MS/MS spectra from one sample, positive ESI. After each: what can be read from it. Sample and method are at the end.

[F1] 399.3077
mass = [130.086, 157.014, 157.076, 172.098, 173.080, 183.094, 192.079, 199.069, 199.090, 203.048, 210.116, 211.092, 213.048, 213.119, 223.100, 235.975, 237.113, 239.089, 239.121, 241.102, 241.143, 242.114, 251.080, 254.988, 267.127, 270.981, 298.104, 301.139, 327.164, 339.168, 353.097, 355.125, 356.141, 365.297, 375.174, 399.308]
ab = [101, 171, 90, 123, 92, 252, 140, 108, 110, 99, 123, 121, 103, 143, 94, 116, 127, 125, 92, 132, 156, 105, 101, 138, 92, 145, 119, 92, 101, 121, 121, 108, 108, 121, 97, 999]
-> Fragments with one fitting formula: 172.098 C8H14NO3+, 157.076 C10H9N2+. tR 70 s.

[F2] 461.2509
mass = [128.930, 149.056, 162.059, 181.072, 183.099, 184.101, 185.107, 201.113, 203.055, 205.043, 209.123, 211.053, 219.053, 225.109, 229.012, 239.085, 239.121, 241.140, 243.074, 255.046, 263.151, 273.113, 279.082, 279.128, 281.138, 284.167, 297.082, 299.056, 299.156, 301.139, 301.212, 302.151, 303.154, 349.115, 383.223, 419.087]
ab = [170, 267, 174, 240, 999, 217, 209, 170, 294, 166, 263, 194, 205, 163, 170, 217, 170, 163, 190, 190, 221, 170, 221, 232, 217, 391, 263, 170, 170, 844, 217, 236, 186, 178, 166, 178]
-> Tentative composition C24H38NaO7+. A better scan would help confirm this. tR 72 s.

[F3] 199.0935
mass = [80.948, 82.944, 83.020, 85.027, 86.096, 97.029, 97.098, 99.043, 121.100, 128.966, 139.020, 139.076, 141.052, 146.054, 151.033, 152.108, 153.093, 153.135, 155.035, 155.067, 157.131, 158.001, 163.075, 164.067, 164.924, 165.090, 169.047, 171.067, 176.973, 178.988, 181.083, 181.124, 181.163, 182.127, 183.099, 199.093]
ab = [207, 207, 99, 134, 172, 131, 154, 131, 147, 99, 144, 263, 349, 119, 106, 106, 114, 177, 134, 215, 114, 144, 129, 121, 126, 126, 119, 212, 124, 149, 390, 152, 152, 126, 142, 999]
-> Losses from the precursor: H2O to 181.083. tR 73 s.

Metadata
Listed for the study as a whole: Homo sapiens, environmental samples
MS platform: maXis
Preparation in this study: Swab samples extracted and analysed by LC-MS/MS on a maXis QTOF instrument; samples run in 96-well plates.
Material: house floor surface
Study: Amazon skin and environmental samples
Accession: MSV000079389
